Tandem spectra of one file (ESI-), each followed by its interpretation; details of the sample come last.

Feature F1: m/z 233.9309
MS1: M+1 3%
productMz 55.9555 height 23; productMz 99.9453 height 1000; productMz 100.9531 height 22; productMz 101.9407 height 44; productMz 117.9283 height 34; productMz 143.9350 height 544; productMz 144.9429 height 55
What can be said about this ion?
Reads as inorganic or metal-containing ion. Observed at 0.9 min. CE 20.

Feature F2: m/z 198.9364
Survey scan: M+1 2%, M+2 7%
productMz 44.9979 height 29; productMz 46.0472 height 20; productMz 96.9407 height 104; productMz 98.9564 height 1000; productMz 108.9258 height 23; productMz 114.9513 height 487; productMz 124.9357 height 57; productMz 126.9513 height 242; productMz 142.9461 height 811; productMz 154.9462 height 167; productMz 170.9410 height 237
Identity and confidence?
Reads as inorganic or metal-containing ion. Observed at 0.8 min. CE 20.

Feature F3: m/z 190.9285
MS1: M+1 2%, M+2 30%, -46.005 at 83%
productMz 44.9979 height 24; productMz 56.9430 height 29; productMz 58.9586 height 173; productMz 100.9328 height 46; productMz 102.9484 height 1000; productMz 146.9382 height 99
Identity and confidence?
Reads as inorganic or metal-containing ion. Observed at 0.9 min. CE 20.

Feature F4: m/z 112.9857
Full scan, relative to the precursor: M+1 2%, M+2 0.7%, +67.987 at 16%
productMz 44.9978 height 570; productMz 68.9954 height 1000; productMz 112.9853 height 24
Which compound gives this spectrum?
Likely Trifluoroacetic acid, O=C(O)C(F)(F)F (C2HF3O2, [M-H]-). Likely class: Carboxylic acids and derivatives. Observed at 0.9 min. CE 20.
Ranked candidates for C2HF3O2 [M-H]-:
  0.81 Trifluoroacetic acid, O=C(O)C(F)(F)F
  0.19 other
Peak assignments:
  112.9853 C2F3O2- precursor
  68.9954 CF3- loss of CO2

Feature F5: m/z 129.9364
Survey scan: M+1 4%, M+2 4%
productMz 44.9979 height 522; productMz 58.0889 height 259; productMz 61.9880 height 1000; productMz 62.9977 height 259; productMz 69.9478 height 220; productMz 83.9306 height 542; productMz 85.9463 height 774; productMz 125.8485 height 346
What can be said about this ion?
Neutral losses: CO2 to 85.9463, CH2O2 to 83.9306. Observed at 0.9 min. CE 20.

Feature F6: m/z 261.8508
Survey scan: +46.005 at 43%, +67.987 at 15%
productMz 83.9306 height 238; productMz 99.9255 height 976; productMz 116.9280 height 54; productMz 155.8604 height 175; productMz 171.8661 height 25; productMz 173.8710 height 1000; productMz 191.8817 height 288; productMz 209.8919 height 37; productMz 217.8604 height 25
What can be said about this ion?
Reads as inorganic or metal-containing ion. Observed at 0.9 min. CE 20.

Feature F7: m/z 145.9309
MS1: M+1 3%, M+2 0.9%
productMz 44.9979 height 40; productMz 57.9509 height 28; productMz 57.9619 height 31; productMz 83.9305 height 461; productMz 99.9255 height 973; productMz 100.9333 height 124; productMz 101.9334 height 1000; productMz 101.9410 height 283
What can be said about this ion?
Reads as inorganic or metal-containing ion. Observed at 0.8 min. CE 20.

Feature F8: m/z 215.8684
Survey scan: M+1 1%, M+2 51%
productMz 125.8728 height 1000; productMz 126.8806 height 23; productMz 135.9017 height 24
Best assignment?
Reads as inorganic or metal-containing ion. Observed at 0.9 min. CE 20.

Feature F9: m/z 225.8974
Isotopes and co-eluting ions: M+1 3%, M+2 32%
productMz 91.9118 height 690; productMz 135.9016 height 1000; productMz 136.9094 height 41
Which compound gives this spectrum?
Reads as inorganic or metal-containing ion. Observed at 0.9 min. CE 20.

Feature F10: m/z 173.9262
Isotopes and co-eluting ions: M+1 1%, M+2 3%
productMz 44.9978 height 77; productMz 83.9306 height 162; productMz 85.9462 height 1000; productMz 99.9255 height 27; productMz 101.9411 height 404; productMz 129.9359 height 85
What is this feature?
Reads as inorganic or metal-containing ion. Observed at 0.9 min. CE 20.

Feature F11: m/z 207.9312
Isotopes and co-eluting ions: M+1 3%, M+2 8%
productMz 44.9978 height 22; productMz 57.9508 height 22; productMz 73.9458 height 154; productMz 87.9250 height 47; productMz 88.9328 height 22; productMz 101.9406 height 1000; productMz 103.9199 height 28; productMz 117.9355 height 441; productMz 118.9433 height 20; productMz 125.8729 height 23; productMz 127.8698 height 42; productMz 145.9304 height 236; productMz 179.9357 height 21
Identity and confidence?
Reads as inorganic or metal-containing ion. Observed at 0.9 min. CE 20.

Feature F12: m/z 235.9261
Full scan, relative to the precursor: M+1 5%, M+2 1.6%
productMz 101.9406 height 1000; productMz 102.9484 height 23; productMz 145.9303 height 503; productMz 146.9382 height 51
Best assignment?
Reads as inorganic or metal-containing ion. Observed at 0.9 min. CE 20.

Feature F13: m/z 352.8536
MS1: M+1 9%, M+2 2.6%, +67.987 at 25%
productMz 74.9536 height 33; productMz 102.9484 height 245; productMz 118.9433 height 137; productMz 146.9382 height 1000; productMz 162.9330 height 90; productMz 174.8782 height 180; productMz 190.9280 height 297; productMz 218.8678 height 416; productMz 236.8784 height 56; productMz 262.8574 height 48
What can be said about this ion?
Reads as inorganic or metal-containing ion. Observed at 0.8 min. CE 20.

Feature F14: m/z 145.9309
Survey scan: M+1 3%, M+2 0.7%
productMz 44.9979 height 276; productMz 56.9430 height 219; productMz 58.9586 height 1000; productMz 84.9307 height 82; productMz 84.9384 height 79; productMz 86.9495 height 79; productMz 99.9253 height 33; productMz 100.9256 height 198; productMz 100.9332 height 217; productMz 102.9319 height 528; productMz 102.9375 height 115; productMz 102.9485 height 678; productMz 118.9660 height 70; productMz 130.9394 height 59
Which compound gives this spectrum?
Reads as inorganic or metal-containing ion. Observed at 0.9 min. CE 20.

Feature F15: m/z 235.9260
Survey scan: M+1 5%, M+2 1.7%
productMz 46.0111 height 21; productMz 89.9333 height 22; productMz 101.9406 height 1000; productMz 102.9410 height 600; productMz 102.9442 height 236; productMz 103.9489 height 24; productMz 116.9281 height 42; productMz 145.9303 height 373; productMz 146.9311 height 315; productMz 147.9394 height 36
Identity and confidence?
Reads as inorganic or metal-containing ion. Observed at 0.8 min. CE 20.

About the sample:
Source: Homo sapiens
MS platform: Thermo Orbitrap Fusion Lumos Tribrid
Preparation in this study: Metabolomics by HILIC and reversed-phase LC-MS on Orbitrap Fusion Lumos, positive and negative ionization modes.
Method: reversed-phase negative mode
Treatment: untreated control
Material: CAR-T cells
Health: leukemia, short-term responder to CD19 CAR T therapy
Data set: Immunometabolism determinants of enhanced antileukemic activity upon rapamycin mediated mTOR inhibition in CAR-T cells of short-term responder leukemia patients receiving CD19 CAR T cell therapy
